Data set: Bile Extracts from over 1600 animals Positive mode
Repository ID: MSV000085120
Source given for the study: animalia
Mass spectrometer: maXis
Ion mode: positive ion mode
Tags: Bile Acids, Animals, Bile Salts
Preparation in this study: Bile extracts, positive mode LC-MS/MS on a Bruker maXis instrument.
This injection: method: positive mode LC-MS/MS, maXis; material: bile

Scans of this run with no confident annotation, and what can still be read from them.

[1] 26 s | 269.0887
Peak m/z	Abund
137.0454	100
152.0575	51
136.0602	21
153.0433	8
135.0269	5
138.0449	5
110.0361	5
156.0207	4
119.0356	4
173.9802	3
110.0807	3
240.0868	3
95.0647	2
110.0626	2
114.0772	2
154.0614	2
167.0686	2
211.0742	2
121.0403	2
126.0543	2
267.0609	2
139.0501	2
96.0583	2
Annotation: Likely Inosine, O=c1nc[nH]c2c1ncn2C1OC(CO)C(O)C1O (C10H12N4O5, [M+H]+). Likely class: Purine nucleosides.
Annotated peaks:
137.0454: C5H5N4O+ (C5H8O4 lost)
136.0602: C4H10NO4+ (C6H3N3O lost)
Chance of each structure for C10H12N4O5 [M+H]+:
Inosine, O=c1nc[nH]c2c1ncn2C1OC(CO)C(O)C1O (0.84)
other (0.16)

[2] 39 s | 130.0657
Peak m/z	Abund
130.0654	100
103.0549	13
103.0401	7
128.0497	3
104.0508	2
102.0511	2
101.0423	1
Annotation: Ion formula probably C9H8N+. A better scan would help confirm this.
Annotated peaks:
130.0654: precursor
104.0508: C7H6N+ (C2H2 lost)
103.0549: C8H7+ (HCN lost)
Chance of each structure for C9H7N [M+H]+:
Isoquinoline, c1ccc2cnccc2c1 (0.25)
Quinoline, c1ccc2ncccc2c1 (0.10)
other (0.65)

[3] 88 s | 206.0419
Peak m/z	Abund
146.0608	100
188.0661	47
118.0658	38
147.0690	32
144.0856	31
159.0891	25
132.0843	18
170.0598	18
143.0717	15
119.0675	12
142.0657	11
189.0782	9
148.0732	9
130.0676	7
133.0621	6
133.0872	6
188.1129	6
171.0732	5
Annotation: No annotation.

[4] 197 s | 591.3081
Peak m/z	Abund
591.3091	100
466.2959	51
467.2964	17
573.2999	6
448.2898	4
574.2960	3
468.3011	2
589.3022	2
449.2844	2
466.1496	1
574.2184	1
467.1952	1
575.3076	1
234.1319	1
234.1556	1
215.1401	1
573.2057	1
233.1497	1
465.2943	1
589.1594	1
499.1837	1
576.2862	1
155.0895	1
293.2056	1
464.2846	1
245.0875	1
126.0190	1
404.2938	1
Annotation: Mass differences fit H2O to 573.2999. Candidate ion formulas, none certain: C31H47N2O7S+, score 0.13; C34H43N2O7+, score 0.08.

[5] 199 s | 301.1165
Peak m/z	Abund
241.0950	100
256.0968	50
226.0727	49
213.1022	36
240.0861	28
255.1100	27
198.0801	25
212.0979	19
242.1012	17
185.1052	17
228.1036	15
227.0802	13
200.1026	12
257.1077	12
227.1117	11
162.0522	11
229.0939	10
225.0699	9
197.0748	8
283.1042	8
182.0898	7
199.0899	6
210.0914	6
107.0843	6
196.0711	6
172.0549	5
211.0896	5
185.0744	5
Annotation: Likely formula C16H16N2O4 ([M+H]+, ion C16H17N2O4+).
Annotated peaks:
256.0968: C15H14NO3+ (CH3NO lost)
241.0950: C14H13N2O2+ (C2H4O2 lost)
228.1036: C14H14NO2+ (C2H3NO2 lost)
227.0802: C13H11N2O2+ (C3H6O2 lost)
213.1022: C13H13N2O+ (C3H4O3 lost)
210.0914: C14H12NO+ (C2H5NO3 lost)
107.0843: C8H11+ (C8H6N2O4 lost)
Chance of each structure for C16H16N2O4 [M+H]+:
C=CC1=C(C)C(=CC2=NC(=O)C(CCC(=O)O)=C2C)NC1=O (0.14)
CCc1cc(=O)n(C)c2c1C(=O)C1=C(NC(O)C=C1C)C2=O (0.04)
other (0.82)

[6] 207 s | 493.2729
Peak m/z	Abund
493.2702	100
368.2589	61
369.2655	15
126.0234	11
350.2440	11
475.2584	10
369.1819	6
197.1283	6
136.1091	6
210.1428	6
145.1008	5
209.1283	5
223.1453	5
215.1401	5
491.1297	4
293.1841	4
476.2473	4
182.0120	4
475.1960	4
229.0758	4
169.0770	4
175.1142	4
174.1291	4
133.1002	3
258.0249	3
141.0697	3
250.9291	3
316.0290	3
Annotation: By mass alone: 145.1008 C11H13+, 141.0697 C11H9+. Candidate ion formulas, none certain: C26H41N2O5S+, score 0.47.

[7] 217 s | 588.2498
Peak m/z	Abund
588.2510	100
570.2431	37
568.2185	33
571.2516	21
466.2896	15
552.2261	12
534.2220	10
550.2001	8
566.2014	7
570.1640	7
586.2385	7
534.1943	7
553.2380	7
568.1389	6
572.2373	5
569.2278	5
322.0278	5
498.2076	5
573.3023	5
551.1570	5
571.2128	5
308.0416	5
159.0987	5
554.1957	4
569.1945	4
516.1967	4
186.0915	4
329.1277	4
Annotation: Mass differences fit H2O to 570.2431, 2 H2O to 552.2261, 3 H2O to 534.2220.

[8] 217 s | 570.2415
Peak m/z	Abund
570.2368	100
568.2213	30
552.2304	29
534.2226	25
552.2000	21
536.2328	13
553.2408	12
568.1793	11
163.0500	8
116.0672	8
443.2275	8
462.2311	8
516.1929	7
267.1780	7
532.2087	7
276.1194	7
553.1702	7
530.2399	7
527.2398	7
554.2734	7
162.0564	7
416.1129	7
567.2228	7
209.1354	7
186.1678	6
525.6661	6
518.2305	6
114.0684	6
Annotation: Mass differences fit H2O to 552.2304, 2 H2O to 534.2226, HNCO to 527.2398.
